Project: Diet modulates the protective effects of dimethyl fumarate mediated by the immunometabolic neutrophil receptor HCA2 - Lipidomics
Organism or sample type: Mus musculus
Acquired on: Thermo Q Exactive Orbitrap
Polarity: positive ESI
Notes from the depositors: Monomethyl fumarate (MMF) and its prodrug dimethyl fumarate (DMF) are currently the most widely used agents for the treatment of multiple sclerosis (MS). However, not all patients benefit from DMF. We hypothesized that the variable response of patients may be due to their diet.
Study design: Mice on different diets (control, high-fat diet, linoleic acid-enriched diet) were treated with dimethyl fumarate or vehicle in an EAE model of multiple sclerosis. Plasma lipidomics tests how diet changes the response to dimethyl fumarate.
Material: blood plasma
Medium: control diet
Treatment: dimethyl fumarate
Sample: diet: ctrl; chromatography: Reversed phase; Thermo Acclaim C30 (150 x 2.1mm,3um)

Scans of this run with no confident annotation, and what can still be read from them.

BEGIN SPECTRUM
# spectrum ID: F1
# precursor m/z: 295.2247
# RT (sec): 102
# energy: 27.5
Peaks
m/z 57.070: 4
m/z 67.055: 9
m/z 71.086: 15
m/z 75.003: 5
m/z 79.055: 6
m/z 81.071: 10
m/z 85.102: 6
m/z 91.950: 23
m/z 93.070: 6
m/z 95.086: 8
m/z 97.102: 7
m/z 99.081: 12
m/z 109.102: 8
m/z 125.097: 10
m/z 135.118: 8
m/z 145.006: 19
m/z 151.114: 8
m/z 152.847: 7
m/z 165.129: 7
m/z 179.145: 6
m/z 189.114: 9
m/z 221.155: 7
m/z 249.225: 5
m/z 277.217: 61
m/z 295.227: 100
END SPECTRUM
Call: Tentative composition C18H31O3+.
Peaks: 295.227 C18H31O3+ (precursor); 277.217 C18H29O2+ (H2O lost); 221.155 C14H21O2+ (C4H10O lost); 179.145 C12H19O+ (C6H12O2 lost); 165.129 C11H17O+ (C7H14O2 lost); 135.118 C10H15+ (C8H16O3 lost); 125.097 C8H13O+ (C10H18O2 lost); 109.102 C8H13+ (C10H18O3 lost); 99.081 C6H11O+ (C12H20O2 lost); 97.102 C7H13+ (C11H18O3 lost); 95.086 C7H11+; 93.070 C7H9+; 85.102 C6H13+; 81.071 C6H9+; 79.055 C6H7+; 71.086 C5H11+; 67.055 C5H7+; 57.070 C4H9+

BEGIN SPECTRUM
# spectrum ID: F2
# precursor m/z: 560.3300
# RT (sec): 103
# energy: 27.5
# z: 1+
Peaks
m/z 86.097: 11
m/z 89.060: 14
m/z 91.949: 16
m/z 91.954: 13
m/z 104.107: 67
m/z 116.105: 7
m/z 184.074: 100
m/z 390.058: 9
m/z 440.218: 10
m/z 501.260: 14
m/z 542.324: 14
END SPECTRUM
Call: C28H51NO8P+; most likely C28H50NO8P as [M+H]+. No structure assigned. This scan alone may not settle the call.
Peaks: 542.324 C28H49NO7P+ (H2O lost); 501.260 C25H42O8P+ (C3H9N lost); 184.074 C5H15NO4P+; 104.107 C5H14NO+; 86.097 C5H12N+

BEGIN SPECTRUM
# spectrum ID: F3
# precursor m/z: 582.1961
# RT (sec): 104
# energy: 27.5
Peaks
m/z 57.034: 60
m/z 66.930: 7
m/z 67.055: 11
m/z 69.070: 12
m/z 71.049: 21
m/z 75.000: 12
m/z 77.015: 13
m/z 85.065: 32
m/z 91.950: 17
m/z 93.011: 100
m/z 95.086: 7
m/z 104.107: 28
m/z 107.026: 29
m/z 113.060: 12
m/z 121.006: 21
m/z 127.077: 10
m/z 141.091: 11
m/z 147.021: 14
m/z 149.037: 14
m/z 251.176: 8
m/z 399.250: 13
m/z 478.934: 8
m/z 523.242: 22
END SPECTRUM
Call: Fragments with one fitting formula: 127.077 C7H11O2+, 104.107 C5H14NO+, 95.086 C7H11+, 69.070 C5H9+, 67.055 C5H7+, 57.034 C3H5O+. Formula candidates: C23H37NO14P+ (87% of fragment height). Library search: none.

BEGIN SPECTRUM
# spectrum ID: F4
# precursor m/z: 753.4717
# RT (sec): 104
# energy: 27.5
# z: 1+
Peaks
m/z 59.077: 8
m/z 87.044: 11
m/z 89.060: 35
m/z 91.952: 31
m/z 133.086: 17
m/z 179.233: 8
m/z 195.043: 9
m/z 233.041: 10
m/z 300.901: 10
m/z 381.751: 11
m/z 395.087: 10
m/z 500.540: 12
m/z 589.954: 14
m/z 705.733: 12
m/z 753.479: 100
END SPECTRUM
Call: Fragments with one fitting formula: 89.060 C4H9O2+, 87.044 C4H7O2+. No formula scored well. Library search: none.

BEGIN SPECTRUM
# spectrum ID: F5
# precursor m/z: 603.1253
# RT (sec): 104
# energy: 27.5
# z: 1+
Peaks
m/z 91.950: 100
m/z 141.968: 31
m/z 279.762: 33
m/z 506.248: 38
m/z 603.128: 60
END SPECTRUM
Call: Reads as inorganic or metal-containing ion.

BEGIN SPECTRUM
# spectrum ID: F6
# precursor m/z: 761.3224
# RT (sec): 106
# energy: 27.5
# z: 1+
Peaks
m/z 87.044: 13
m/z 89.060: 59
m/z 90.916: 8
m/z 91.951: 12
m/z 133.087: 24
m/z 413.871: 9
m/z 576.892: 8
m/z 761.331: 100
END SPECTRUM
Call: Fragments with one fitting formula: 89.060 C4H9O2+, 87.044 C4H7O2+. No formula scored well. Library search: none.

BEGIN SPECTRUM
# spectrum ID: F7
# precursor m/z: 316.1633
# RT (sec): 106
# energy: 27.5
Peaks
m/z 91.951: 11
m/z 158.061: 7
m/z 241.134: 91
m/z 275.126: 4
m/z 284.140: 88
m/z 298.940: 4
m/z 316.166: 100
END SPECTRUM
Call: Formula candidates: C17H22N3O3+ (81% of fragment height). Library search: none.

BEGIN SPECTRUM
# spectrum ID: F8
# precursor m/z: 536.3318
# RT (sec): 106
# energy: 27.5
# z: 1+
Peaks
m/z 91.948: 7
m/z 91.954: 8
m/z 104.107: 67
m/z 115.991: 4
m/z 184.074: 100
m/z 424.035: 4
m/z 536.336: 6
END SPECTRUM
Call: A weak lead: LPC 18:2;O, C26H50NO8P, [M+H]+.
Peaks: 536.336 C26H51NO8P+ (precursor); 184.074 C5H15NO4P+; 104.107 C5H14NO+

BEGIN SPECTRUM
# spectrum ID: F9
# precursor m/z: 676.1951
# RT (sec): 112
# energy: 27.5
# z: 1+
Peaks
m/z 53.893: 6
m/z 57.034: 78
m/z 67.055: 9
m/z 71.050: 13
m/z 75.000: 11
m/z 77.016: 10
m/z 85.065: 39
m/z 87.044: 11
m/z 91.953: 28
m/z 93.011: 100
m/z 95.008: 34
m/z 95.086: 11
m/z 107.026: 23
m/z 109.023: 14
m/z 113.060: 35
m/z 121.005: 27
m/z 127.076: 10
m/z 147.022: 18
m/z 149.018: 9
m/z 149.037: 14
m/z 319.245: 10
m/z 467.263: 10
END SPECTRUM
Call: Fragments with one fitting formula: 95.086 C7H11+, 87.044 C4H7O2+, 67.055 C5H7+, 57.034 C3H5O+. No formula scored well. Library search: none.

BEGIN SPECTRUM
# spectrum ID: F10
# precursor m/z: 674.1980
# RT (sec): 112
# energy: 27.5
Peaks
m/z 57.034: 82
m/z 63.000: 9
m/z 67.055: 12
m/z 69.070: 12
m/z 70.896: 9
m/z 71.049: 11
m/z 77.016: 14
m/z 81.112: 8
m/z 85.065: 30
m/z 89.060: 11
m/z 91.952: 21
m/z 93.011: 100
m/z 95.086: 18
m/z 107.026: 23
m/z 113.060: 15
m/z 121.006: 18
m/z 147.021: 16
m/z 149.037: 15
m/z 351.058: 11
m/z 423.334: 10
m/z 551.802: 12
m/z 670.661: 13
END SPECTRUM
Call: Fragments with one fitting formula: 95.086 C7H11+, 89.060 C4H9O2+, 69.070 C5H9+, 67.055 C5H7+, 57.034 C3H5O+. Formula candidates: C32H37NO13P+ (83% of fragment height). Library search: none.

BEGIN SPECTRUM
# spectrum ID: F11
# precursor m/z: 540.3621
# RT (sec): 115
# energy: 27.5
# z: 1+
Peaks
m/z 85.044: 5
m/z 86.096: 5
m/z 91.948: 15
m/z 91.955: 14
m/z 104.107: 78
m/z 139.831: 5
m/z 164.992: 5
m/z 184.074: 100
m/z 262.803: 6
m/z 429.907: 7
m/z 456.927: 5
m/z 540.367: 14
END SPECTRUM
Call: A weak lead: LPC 18:0;O, C26H54NO8P, [M+H]+. This scan alone may not settle the call.
Peaks: 540.367 C26H55NO8P+ (precursor); 184.074 C5H15NO4P+; 104.107 C5H14NO+; 86.096 C5H12N+

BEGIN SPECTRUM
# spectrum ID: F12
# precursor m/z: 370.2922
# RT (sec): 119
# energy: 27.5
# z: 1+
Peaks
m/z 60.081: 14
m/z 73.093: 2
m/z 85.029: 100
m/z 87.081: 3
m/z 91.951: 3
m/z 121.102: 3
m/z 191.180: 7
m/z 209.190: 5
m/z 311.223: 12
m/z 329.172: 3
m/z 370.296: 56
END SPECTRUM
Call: C21H40NO4+; most likely C21H40NO4 as [M]+. No structure assigned.
Peaks: 370.296 C21H40NO4+ (precursor); 311.223 C18H31O4+ (C3H9N lost); 209.190 C14H25O+ (C7H15NO3 lost); 191.180 C14H23+ (C7H17NO4 lost); 85.029 C4H5O2+; 60.081 C3H10N+

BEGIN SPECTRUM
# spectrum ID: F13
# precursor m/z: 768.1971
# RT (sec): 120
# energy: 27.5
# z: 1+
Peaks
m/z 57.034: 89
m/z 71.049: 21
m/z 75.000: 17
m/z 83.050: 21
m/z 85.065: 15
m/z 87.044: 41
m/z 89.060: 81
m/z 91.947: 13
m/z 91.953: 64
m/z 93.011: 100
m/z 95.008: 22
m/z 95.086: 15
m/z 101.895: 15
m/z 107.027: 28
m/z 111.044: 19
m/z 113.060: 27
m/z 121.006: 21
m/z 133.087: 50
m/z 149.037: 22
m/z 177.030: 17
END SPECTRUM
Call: Fragments with one fitting formula: 95.086 C7H11+, 89.060 C4H9O2+, 87.044 C4H7O2+, 57.034 C3H5O+. No formula scored well. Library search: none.

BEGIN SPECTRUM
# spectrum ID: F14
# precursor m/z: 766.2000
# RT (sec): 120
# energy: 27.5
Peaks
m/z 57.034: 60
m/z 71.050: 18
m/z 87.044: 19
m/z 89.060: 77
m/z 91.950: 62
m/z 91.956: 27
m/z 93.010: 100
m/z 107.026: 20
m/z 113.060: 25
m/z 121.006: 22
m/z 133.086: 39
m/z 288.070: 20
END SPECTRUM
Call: Fragments with one fitting formula: 89.060 C4H9O2+, 87.044 C4H7O2+, 57.034 C3H5O+. No formula scored well. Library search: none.

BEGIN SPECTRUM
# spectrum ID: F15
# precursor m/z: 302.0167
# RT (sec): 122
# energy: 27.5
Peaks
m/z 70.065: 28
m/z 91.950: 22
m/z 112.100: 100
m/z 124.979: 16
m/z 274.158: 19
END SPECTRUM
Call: Fragments with one fitting formula: 70.065 C4H8N+. Formula candidates: C11H13ClN3OS2+ (84% of fragment height). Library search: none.

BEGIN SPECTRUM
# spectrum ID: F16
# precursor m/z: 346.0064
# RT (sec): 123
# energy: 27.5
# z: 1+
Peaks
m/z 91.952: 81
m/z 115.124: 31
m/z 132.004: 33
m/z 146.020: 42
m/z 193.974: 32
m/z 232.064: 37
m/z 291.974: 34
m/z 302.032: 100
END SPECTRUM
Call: Reads as inorganic or metal-containing ion. This scan alone may not settle the call.
